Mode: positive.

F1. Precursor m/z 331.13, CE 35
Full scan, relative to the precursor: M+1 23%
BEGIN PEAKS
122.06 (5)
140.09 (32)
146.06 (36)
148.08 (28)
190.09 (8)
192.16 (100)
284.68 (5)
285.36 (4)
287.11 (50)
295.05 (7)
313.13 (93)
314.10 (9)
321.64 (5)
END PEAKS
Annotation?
Best ion formula, uncertain: C17H19N2O5+. This spectrum alone may not be enough to confirm it. Retention 1136 s.

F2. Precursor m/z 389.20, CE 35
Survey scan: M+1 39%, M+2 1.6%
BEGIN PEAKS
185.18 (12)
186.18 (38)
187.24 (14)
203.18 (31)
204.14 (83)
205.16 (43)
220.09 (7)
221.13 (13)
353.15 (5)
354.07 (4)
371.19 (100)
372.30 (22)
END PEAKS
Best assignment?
Best ion formula, uncertain: C22H29O6+. This spectrum alone may not be enough to confirm it. Retention 1191 s.

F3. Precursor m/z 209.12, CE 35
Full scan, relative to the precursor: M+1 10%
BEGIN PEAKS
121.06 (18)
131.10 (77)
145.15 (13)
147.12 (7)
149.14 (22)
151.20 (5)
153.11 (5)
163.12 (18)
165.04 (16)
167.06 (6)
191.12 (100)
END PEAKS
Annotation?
Best ion formula, uncertain: C12H17O3+. This spectrum alone may not be enough to confirm it. Retention 1246 s.

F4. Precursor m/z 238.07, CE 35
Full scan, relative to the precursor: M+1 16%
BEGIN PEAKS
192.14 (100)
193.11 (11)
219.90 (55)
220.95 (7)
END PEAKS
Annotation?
Best ion formula, uncertain: C11H12NO5+. This spectrum alone may not be enough to confirm it. Retention 1262 s.

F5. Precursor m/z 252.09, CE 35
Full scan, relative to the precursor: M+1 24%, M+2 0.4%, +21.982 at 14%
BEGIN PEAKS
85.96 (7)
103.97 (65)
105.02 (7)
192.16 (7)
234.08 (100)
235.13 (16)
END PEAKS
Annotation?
Best ion formula, uncertain: C12H14NO5+. This spectrum alone may not be enough to confirm it. Retention 1325 s.

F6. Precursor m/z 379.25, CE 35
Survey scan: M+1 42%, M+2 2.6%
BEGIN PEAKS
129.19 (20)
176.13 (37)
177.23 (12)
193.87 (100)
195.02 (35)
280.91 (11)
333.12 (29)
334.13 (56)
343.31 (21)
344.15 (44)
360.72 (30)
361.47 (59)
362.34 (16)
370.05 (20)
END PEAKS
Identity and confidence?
Best ion formula, uncertain: C22H35O5+. This spectrum alone may not be enough to confirm it. Retention 1342 s.

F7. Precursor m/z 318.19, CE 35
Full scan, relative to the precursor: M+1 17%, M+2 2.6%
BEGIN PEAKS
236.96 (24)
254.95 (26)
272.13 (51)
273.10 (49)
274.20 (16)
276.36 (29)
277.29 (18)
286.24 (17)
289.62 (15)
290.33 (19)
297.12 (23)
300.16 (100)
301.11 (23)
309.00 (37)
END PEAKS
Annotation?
Best ion formula, uncertain: C15H28NO6+. This spectrum alone may not be enough to confirm it. Retention 1352 s.

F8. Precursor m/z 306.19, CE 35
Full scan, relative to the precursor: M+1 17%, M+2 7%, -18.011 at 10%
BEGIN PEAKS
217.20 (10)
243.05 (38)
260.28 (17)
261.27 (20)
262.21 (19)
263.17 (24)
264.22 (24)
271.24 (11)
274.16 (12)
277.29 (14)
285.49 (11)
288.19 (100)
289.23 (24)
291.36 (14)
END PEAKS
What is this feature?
Best ion formula, uncertain: C14H28NO6+. This spectrum alone may not be enough to confirm it. Retention 1398 s.

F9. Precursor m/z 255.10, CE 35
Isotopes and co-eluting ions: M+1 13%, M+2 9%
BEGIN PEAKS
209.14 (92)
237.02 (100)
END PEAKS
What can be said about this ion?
Best ion formula, uncertain: C11H15N2O5+. This spectrum alone may not be enough to confirm it. Retention 1399 s.

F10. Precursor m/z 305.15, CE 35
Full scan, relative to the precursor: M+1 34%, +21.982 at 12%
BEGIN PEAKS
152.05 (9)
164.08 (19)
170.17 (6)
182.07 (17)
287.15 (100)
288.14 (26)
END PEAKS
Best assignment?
Best ion formula, uncertain: C16H21N2O4+. This spectrum alone may not be enough to confirm it. Retention 1442 s.

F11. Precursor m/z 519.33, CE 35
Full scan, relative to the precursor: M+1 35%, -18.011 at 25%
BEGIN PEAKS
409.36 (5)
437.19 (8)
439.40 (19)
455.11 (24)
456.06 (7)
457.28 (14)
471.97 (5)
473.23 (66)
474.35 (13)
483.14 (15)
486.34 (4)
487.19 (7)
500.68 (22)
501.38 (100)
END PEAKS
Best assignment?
Best ion formula, uncertain: C30H47O7+. This spectrum alone may not be enough to confirm it. Retention 1571 s.

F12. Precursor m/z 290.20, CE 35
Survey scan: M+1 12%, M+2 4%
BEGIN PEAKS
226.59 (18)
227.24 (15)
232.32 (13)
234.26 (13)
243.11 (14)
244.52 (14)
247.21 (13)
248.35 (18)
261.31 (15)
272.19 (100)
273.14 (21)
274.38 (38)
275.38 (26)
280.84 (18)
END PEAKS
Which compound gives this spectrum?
Best ion formula, uncertain: C14H28NO5+. This spectrum alone may not be enough to confirm it. Retention 1663 s.

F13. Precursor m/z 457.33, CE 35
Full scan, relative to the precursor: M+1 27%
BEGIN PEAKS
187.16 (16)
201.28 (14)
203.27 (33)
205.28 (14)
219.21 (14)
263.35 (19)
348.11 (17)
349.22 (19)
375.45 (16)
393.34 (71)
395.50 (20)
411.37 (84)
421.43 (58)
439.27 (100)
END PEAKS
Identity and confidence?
Best ion formula, uncertain: C29H45O4+. This spectrum alone may not be enough to confirm it. Retention 1673 s.

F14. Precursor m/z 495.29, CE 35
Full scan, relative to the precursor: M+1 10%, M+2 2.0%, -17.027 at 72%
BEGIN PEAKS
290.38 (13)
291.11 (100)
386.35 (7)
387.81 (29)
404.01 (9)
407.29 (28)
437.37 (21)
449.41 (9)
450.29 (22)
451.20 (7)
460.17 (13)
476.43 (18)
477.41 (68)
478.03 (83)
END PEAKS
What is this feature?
Best ion formula, uncertain: C29H39N2O5+. This spectrum alone may not be enough to confirm it. Retention 1689 s.

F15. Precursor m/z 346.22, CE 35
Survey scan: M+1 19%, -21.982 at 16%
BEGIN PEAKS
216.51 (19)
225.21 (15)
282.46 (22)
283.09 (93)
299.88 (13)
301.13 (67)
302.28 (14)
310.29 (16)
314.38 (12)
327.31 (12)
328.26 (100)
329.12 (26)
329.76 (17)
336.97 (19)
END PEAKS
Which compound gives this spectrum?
Best ion formula, uncertain: C17H32NO6+. This spectrum alone may not be enough to confirm it. Retention 1788 s.

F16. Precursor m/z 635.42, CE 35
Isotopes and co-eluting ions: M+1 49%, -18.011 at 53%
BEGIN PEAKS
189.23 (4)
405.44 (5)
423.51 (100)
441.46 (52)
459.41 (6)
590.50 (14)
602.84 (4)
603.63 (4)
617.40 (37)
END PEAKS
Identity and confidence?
Best ion formula, uncertain: C36H59O9+. This spectrum alone may not be enough to confirm it. Retention 1853 s.

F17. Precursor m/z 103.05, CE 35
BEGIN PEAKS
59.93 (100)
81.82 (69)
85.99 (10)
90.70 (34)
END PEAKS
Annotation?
Best ion formula, uncertain: C3H7N2O2+. This spectrum alone may not be enough to confirm it. Retention 1865 s.

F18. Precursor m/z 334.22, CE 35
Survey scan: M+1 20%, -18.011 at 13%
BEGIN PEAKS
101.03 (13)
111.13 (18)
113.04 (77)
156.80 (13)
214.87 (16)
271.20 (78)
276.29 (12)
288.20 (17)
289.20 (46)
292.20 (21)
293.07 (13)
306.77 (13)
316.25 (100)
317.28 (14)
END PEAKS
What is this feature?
Best ion formula, uncertain: C16H32NO6+. This spectrum alone may not be enough to confirm it. Retention 1878 s.

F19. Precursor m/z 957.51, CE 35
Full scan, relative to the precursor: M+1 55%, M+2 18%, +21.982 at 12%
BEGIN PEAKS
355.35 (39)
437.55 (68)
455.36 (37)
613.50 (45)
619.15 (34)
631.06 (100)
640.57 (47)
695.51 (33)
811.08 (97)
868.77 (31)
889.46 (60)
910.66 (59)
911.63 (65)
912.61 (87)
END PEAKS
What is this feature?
Best ion formula, uncertain: C48H77O19+. This spectrum alone may not be enough to confirm it. Retention 1897 s.

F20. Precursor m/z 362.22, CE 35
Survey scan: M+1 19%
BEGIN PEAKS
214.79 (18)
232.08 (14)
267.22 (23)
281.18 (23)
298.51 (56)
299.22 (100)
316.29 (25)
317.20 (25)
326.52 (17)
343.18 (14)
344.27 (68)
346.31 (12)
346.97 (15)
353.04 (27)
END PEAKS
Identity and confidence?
Best ion formula, uncertain: C17H32NO7+. This spectrum alone may not be enough to confirm it. Retention 1973 s.

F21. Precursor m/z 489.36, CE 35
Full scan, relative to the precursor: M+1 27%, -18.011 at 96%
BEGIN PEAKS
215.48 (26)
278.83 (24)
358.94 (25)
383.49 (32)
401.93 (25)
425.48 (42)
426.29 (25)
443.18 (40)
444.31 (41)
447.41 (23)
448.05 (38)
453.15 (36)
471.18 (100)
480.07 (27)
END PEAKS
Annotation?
Best ion formula, uncertain: C30H49O5+. This spectrum alone may not be enough to confirm it. Retention 2072 s.

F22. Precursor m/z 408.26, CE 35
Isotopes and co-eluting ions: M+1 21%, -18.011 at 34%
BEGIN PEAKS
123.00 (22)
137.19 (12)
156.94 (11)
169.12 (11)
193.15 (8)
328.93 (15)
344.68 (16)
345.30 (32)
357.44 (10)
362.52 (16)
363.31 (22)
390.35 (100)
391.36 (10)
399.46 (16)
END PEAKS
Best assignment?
Best ion formula, uncertain: C19H38NO8+. This spectrum alone may not be enough to confirm it. Retention 2077 s.

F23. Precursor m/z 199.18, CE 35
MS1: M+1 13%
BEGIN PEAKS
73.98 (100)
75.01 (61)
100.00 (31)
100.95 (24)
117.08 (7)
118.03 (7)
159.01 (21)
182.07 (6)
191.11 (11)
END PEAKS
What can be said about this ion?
Best ion formula, uncertain: C11H23N2O+. This spectrum alone may not be enough to confirm it. Retention 2145 s.

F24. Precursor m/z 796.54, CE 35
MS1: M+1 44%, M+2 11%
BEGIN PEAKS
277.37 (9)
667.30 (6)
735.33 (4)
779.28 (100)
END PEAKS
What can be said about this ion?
Best ion formula, uncertain: C40H78NO14+. This spectrum alone may not be enough to confirm it. Retention 2687 s.

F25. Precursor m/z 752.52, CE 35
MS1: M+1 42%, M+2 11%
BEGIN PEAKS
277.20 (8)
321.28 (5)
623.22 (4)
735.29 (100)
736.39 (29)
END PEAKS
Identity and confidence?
Best ion formula, uncertain: C38H74NO13+. This spectrum alone may not be enough to confirm it. Retention 2696 s.

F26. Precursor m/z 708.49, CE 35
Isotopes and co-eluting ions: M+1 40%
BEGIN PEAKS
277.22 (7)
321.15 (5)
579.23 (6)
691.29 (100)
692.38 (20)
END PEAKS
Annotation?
Best ion formula, uncertain: C36H70NO12+. This spectrum alone may not be enough to confirm it. Retention 2704 s.

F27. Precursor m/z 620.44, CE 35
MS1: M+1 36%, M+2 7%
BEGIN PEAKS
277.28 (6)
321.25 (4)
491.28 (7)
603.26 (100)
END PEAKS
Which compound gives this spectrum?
Best ion formula, uncertain: C32H62NO10+. This spectrum alone may not be enough to confirm it. Retention 2722 s.

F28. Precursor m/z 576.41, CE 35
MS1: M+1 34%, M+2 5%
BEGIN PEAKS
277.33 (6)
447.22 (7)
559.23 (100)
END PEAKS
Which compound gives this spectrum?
Best ion formula, uncertain: C30H58NO9+. This spectrum alone may not be enough to confirm it. Retention 2734 s.

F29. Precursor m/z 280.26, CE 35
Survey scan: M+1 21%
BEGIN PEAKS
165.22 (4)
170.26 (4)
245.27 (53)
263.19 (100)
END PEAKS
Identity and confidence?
Best ion formula, uncertain: C18H34NO+. This spectrum alone may not be enough to confirm it. Retention 3131 s.

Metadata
Listed for the study as a whole: Medicago truncatula, blank sample
Acquired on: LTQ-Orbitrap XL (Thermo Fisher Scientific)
Sample metadata: cultivar: Jemalong A17; tissue: shoot; treatment: 13C-labeled; organism: Medicago truncatula
Dataset: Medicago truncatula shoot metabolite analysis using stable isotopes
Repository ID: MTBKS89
